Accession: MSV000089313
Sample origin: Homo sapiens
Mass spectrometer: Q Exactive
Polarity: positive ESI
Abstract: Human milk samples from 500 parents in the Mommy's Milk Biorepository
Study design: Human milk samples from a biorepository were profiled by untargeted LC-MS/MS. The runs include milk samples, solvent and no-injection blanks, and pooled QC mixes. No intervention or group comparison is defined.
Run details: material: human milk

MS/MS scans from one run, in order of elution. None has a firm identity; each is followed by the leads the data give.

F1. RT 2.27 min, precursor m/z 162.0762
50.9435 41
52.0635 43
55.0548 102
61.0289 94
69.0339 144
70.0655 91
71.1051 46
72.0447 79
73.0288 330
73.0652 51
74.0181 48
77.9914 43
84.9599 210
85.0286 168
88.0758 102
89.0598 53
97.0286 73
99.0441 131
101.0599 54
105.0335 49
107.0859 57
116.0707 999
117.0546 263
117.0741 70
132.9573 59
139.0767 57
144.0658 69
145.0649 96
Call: Composition C6H12NO4+; not identified further. A better scan would help confirm this. (p = 0.98).
Assigned peaks: 55.0548 = C4H7+ | 61.0289 = C2H5O2+ | 69.0339 = C4H5O+ (loss of C2H7NO3) | 70.0655 = C4H8N+ (loss of C2H4O4) | 72.0447 = C3H6NO+ (loss of C3H6O3) | 73.0288 = C3H5O2+ (loss of C3H7NO2) | 73.0652 = C4H9O+ (loss of C2H3NO3) | 85.0286 = C4H5O2+ (loss of C2H7NO2) | 88.0758 = C4H10NO+ (loss of C2H2O3) | 89.0598 = C4H9O2+ (loss of C2H3NO2) | 97.0286 = C5H5O2+ (loss of CH7NO2) | 99.0441 = C5H7O2+ (loss of CH5NO2) | 101.0599 = C5H9O2+ (loss of CH3NO2) | 116.0707 = C5H10NO2+ (loss of CH2O2) | 117.0546 = C5H9O3+ (loss of CH3NO) | 144.0658 = C6H10NO3+ (loss of H2O)

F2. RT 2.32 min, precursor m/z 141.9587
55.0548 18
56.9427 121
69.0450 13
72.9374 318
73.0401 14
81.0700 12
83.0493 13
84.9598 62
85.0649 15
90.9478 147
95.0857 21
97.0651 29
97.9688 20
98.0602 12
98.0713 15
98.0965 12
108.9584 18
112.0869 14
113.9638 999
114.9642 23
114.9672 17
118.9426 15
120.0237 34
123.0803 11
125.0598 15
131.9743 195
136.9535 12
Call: Likely inorganic or metal-containing ion. (p = 0.80)

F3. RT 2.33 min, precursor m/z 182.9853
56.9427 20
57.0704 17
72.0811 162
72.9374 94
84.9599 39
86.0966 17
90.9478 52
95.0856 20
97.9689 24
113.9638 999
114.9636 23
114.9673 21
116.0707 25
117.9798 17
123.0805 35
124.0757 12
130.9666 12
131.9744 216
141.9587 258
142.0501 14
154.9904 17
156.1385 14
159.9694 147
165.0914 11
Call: Likely inorganic or metal-containing ion. (p = 0.80)

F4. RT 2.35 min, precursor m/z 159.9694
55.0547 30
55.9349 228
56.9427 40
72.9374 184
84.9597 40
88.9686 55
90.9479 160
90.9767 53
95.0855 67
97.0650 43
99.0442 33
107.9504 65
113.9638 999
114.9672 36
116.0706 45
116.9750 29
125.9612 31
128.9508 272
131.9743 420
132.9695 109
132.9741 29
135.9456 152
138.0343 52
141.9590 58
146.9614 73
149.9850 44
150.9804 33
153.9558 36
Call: Likely inorganic or metal-containing ion. (p = 0.80)

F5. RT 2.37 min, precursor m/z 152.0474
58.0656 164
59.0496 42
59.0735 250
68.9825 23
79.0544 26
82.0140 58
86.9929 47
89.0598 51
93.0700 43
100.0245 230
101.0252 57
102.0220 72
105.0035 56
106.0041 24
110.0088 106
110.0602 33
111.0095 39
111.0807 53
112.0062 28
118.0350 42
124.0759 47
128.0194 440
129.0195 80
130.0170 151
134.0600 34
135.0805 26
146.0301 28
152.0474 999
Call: Small ions: 89.0598 C4H9O2+, 79.0544 C6H7+, 59.0496 C3H7O+, 58.0656 C3H8N+.

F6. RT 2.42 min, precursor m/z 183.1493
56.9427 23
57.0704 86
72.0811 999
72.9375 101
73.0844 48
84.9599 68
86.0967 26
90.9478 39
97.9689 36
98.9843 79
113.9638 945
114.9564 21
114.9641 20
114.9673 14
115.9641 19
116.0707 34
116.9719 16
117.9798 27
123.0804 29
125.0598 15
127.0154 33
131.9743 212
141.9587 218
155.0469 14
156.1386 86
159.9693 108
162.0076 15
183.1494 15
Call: Ion C10H19N2O+, likely [M+H]+ of C10H18N2O; structure open. Some main peaks are unassigned, so the spectrum may be mixed.

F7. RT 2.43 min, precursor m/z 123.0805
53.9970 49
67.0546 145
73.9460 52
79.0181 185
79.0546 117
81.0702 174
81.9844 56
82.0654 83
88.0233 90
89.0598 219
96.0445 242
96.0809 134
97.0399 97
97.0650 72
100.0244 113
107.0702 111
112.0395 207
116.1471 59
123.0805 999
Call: Composition C8H11O+; not identified further. A better scan would help confirm this.

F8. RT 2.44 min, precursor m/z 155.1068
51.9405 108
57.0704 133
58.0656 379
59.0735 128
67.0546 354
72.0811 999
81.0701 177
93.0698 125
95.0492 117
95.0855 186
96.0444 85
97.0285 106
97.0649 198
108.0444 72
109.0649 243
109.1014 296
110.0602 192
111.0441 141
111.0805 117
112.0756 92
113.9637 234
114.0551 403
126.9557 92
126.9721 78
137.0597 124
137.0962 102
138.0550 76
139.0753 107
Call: Ion C9H15O2+, likely [M+H]+ of C9H14O2; structure open.

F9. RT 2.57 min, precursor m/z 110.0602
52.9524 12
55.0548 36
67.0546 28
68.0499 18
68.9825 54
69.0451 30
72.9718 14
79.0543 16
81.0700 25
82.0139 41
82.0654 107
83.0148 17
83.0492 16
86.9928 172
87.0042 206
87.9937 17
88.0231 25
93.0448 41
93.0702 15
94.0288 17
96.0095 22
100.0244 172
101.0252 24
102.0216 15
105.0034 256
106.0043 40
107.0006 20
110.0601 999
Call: Best ion formula, uncertain: C6H8NO+. A better scan would help confirm this.

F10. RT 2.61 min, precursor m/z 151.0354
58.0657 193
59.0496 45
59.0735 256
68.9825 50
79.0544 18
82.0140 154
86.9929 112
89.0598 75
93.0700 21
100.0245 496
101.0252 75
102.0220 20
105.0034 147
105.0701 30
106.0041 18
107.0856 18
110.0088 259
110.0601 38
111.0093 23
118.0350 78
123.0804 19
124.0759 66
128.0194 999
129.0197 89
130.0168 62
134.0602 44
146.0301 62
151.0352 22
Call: Reads as magnesium adduct ion (MgC5H7N2O2+). A better scan would help confirm this. (p = 0.77)

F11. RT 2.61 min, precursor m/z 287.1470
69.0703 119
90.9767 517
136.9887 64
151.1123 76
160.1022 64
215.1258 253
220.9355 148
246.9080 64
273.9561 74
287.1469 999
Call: Composition C12H24NaO6+; not identified further. Another ion of the same compound would help confirm this.

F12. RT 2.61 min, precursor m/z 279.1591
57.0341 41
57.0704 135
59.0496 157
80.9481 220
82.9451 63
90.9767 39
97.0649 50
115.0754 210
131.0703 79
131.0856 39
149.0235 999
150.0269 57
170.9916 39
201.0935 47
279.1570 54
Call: Ion C16H23O4+, likely [M+H]+ of C16H22O4; structure open. Class: Benzene and substituted derivatives. (p = 0.94).
Assigned peaks: 57.0341 = C3H5O+ | 57.0704 = C4H9+ | 59.0496 = C3H7O+ | 97.0649 = C6H9O+ | 115.0754 = C6H11O2+ | 131.0703 = C6H11O3+ | 149.0235 = C8H5O3+ | 279.1570 = C16H23O4+ precursor
Chance of each structure for C16H22O4 [M+H]+: Dibutyl phthalate, CCCCOC(=O)c1ccccc1C(=O)OCCCC (0.30) | Diisobutyl phthalate, CC(C)COC(=O)c1ccccc1C(=O)OCC(C)C (0.07) | something else (0.63)

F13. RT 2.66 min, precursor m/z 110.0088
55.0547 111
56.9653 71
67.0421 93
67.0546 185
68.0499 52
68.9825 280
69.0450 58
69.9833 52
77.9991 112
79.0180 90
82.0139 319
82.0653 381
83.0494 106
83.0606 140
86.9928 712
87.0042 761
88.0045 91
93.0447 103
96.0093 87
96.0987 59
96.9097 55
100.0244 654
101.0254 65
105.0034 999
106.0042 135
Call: Reads as magnesium adduct ion (MgC3H4NO2+). (p = 0.96)

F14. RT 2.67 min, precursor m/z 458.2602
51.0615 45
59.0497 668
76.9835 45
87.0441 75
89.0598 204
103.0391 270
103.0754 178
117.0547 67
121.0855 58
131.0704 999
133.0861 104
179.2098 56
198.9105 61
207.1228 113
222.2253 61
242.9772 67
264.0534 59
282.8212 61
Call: Best ion formula, uncertain: C19H40NO11+. The call may need more than this one scan. (p = 0.63).
Assigned peaks: 59.0497 = C3H7O+ | 87.0441 = C4H7O2+ | 89.0598 = C4H9O2+ | 103.0391 = C4H7O3+ | 103.0754 = C5H11O2+ | 117.0547 = C5H9O3+ | 121.0855 = C5H13O3+ | 131.0704 = C6H11O3+ | 133.0861 = C6H13O3+ | 207.1228 = C9H19O5+
Chance of each structure for C19H36O11 [M+NH4]+: O=C(O)CCCC(=O)OCCOCCOCCOCCOCCOCCOCCO (in silico) (0.10) | something else (0.90)

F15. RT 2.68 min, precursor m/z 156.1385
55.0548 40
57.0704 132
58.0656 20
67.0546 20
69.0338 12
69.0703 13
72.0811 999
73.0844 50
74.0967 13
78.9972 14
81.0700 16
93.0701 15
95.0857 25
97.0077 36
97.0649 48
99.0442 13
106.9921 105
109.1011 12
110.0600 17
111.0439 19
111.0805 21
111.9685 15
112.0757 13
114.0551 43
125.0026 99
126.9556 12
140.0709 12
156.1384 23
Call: Ion C9H18NO+, likely [M+H]+ of C9H17NO; structure open. (p = 0.79).
Assigned peaks: 57.0704 = C4H9+ (loss of C5H9NO) | 72.0811 = C4H10N+ (loss of C5H8O) | 97.0649 = C6H9O+ (loss of C3H9N) | 156.1384 = C9H18NO+ precursor
